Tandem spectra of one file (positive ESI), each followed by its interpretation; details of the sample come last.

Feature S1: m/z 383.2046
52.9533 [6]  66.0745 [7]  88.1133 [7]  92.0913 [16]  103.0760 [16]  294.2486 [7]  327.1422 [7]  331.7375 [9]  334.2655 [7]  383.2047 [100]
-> Tentatively Tributyl citrate, CCCCOC(=O)CC(O)(CC(=O)OCCCC)C(=O)OCCCC (C18H32O7, [M+Na]+). Elutes at 575 s.

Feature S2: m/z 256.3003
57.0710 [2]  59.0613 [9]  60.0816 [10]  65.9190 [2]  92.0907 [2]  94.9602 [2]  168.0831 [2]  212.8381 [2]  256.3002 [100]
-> C17H38N+; most likely C17H38N as [M]+. No structure assigned. Elutes at 618 s.

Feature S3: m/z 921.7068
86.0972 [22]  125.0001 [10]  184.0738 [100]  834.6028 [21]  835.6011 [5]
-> C53H98N2O8P+; most likely C53H94NO8P as [M+NH4]+. No structure assigned. Elutes at 536 s.
Peak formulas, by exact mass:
- 835.6011 C47H84N2O8P+ loss of C6H14
- 834.6028 C48H85NO8P+ loss of C5H13N
- 184.0738 C5H15NO4P+
- 125.0001 C2H6O4P+
- 86.0972 C5H12N+

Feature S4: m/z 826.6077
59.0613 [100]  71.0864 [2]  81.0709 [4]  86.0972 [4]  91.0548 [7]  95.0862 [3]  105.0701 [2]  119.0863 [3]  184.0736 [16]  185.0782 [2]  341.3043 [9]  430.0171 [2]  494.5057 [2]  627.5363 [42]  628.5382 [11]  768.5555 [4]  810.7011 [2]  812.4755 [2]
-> Small ions: 91.0548 C7H7+, 59.0613 C2H7N2+. Elutes at 593 s.

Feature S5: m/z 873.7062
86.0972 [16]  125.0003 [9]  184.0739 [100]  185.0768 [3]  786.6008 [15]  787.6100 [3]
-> C49H98N2O8P+; most likely C49H94NO8P as [M+NH4]+. No structure assigned. Elutes at 587 s.
Peak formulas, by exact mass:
- 184.0739 C5H15NO4P+
- 125.0003 C2H6O4P+
- 86.0972 C5H12N+

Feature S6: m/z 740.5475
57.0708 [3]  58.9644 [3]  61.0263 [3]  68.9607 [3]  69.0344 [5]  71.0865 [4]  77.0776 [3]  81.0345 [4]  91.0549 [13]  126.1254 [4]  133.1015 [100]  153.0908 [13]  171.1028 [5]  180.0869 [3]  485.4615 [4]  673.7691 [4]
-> Tentative composition C45H74NO7+. Elutes at 540 s.
Candidates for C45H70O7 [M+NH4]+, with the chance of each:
- CCCCCCCCCCCCCCCC(=O)OCC(O)C1OC(c2ccc(CCC)cc2)OC2C(CCC)OC(c3ccc(CCC)cc3)OC12 (in silico), p=12%
- CCCCCCCCCCCCCCCC(=O)OC(CO)C1OC(c2ccc(CCC)cc2)OC2C(CCC)OC(c3ccc(CCC)cc3)OC12 (in silico), p=3%
- something else, p=85%
Peak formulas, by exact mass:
- 171.1028 C9H15O3+
- 133.1015 C10H13+
- 91.0549 C7H7+
- 71.0865 C5H11+
- 69.0344 C4H5O+

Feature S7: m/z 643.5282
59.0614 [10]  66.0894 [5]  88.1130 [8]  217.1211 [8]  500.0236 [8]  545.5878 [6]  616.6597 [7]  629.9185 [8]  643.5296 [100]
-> Composition C39H72NaO5+; not identified further. This ion alone may not settle the call. Elutes at 670 s.

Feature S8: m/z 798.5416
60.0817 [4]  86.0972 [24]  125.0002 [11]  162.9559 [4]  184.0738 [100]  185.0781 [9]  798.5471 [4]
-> Likely the lipid PC 34:1 (C42H82NO8P, [M+K]+). This ion alone may not settle the call. Elutes at 562 s.
Peak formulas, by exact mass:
- 798.5471 precursor
- 86.0972 C5H12N+
- 60.0817 C3H10N+

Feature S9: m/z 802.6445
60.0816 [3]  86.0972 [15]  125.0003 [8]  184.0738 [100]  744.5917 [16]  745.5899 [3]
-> Tentatively the lipid SM 39:3;O3 (C44H85N2O7P, [M+NH4]+). Elutes at 541 s.
Peak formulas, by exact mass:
- 744.5917 C42H83NO7P+ loss of C2H6N2
- 184.0738 C5H15NO4P+
- 125.0003 C2H6O4P+
- 86.0972 C5H12N+

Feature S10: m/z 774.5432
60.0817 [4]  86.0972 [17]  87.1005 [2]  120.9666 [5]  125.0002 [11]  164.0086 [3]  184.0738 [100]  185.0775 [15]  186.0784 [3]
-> Tentative composition C43H78NNaO7P+. Class: Glycerophospholipids. This ion alone may not settle the call. Elutes at 632 s.
Peak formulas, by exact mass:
- 86.0972 C5H12N+
- 60.0817 C3H10N+

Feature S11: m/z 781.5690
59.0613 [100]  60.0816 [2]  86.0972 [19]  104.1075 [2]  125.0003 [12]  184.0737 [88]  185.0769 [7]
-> Small ions: 86.0972 C5H12N+, 59.0613 C2H7N2+. Elutes at 540 s.

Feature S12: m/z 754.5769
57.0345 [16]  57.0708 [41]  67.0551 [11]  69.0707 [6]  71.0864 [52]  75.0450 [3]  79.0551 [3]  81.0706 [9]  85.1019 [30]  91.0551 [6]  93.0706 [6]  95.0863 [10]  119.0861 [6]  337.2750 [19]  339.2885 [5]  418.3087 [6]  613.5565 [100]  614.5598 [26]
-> Tentative composition C43H81NO7P+. Class: Glycerophospholipids. Elutes at 639 s.
Peak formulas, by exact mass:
- 613.5565 C41H73O3+
- 418.3087 C22H45NO4P+
- 337.2750 C21H37O3+
- 119.0861 C9H11+
- 95.0863 C7H11+
- 93.0706 C7H9+
- 91.0551 C7H7+
- 85.1019 C6H13+
- 81.0706 C6H9+
- 71.0864 C5H11+
- 69.0707 C5H9+
- 67.0551 C5H7+
- 57.0708 C4H9+
- 57.0345 C3H5O+

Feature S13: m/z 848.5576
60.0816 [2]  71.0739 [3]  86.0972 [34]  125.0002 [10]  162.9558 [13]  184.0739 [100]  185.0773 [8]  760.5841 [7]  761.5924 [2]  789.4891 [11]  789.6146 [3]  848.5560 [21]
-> Tentatively the lipid PC 38:4 (C46H84NO8P, [M+K]+). This ion alone may not settle the call. Elutes at 564 s.
Peak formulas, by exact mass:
- 848.5560 precursor
- 789.4891 C43H75KO8P+ loss of C3H9N
- 760.5841 C44H84KNO4P+ loss of C2O4
- 162.9558 C2H5KO4P+
- 86.0972 C5H12N+

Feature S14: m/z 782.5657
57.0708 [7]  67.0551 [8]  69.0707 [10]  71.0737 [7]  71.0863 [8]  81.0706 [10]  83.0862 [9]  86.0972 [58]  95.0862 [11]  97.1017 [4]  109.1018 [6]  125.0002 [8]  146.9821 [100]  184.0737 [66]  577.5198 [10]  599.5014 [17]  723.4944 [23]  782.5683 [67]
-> C42H82NNaO8P+; most likely C42H82NO8P as [M+Na]+. No structure assigned. Class: Glycerophospholipids. Elutes at 558 s.
Peak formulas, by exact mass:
- 782.5683 precursor
- 723.4944 C39H73NaO8P+ loss of C3H9N
- 146.9821 C2H5NaO4P+
- 109.1018 C8H13+
- 97.1017 C7H13+
- 95.0862 C7H11+
- 86.0972 C5H12N+
- 83.0862 C6H11+
- 81.0706 C6H9+
- 71.0863 C5H11+
- 69.0707 C5H9+
- 67.0551 C5H7+
- 57.0708 C4H9+

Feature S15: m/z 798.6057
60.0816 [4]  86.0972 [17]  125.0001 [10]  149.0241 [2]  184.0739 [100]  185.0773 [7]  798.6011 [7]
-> Tentative composition C45H85NO8P+. Class: Glycerophospholipids. Elutes at 566 s.
Peak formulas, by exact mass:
- 798.6011 precursor
- 184.0739 C5H15NO4P+
- 125.0001 C2H6O4P+
- 86.0972 C5H12N+
- 60.0816 C3H10N+

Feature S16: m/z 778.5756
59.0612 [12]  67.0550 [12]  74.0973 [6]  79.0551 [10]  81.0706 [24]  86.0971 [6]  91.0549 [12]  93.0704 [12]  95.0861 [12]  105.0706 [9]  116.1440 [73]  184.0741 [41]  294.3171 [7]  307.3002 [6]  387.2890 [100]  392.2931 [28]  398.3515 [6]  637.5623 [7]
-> Composition C45H81NO7P+; not identified further. Class: Glycerophospholipids. Elutes at 647 s.
Peak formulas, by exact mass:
- 392.2931 C20H43NO4P+
- 307.3002 C21H39O+
- 294.3171 C20H40N+
- 184.0741 C5H15NO4P+
- 116.1440 C7H18N+
- 105.0706 C8H9+
- 95.0861 C7H11+
- 93.0704 C7H9+
- 91.0549 C7H7+
- 86.0971 C5H12N+
- 81.0706 C6H9+
- 79.0551 C6H7+
- 74.0973 C4H12N+
- 67.0550 C5H7+

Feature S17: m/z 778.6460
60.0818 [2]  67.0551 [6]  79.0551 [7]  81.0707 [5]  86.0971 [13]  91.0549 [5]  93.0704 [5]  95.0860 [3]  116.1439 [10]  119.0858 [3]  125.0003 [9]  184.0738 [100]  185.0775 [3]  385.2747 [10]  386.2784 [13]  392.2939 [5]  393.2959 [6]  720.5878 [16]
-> Small ions: 116.1439 C7H18N+, 93.0704 C7H9+, 91.0549 C7H7+, 86.0971 C5H12N+, 81.0707 C6H9+, 79.0551 C6H7+, 67.0551 C5H7+. Elutes at 616 s.

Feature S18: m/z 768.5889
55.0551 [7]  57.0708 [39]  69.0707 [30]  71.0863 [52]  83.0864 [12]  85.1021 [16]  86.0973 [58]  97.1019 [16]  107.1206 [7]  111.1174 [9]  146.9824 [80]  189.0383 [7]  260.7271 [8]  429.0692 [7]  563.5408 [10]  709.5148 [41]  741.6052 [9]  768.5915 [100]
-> Tentative composition C42H84NNaO7P+. Class: Glycerophospholipids. Elutes at 621 s.
Peak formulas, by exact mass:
- 768.5915 precursor
- 709.5148 C39H75NaO7P+ loss of C3H9N
- 146.9824 C2H5NaO4P+
- 111.1174 C8H15+
- 97.1019 C7H13+
- 86.0973 C5H12N+
- 85.1021 C6H13+
- 83.0864 C6H11+
- 71.0863 C5H11+
- 69.0707 C5H9+
- 57.0708 C4H9+
- 55.0551 C4H7+

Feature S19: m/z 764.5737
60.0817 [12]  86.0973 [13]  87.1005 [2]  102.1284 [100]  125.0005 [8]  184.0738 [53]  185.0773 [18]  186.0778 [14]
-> Small ions: 102.1284 C6H16N+, 86.0973 C5H12N+, 60.0817 C3H10N+. Elutes at 547 s.

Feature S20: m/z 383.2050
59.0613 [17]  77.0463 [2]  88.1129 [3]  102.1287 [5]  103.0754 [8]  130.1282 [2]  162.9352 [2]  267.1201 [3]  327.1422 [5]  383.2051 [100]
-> Tentative composition C18H32NaO7+. The call may need more than this one scan. Elutes at 650 s.

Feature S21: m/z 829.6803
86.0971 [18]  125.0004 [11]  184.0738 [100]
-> Tentative composition C47H94N2O7P+. Elutes at 609 s.
Peak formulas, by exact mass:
- 184.0738 C5H15NO4P+
- 125.0004 C2H6O4P+
- 86.0971 C5H12N+

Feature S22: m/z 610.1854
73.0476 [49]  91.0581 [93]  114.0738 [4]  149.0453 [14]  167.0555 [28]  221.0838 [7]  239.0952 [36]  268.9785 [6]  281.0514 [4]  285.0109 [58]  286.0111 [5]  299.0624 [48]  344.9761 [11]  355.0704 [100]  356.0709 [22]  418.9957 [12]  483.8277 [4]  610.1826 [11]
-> Reads as siloxane background ion. Elutes at 546 s.

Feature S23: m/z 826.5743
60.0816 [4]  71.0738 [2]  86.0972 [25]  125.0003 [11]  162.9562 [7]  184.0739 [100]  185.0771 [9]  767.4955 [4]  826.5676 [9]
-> Likely the lipid PC 36:1 (C44H86NO8P, [M+K]+). This ion alone may not settle the call. Elutes at 640 s.
Peak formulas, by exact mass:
- 826.5676 precursor
- 162.9562 C2H5KO4P+
- 86.0972 C5H12N+

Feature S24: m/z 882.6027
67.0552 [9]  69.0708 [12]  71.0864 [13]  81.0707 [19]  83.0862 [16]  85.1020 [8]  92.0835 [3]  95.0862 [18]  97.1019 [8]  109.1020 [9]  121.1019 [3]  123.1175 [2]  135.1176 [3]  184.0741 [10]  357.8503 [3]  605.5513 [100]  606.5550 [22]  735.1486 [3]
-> C45H89NO13P+; most likely C45H85O13P as [M+NH4]+. No structure assigned. Class: Glycerophospholipids. Elutes at 556 s.
Peak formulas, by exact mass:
- 605.5513 C39H73O4+
- 184.0741 C5H15NO4P+
- 109.1020 C8H13+
- 97.1019 C7H13+
- 95.0862 C7H11+
- 85.1020 C6H13+
- 83.0862 C6H11+
- 81.0707 C6H9+
- 71.0864 C5H11+
- 69.0708 C5H9+
- 67.0552 C5H7+

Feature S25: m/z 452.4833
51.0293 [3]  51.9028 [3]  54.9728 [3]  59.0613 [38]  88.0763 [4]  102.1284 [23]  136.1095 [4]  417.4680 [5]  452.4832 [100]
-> Small ions: 102.1284 C6H16N+, 88.0763 C4H10NO+, 59.0613 C2H7N2+. Elutes at 626 s.

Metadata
Species: Homo sapiens
Extract: chloroform/methanol (2:1)
Material: plasma
Method: positive mode (ESI+)
Data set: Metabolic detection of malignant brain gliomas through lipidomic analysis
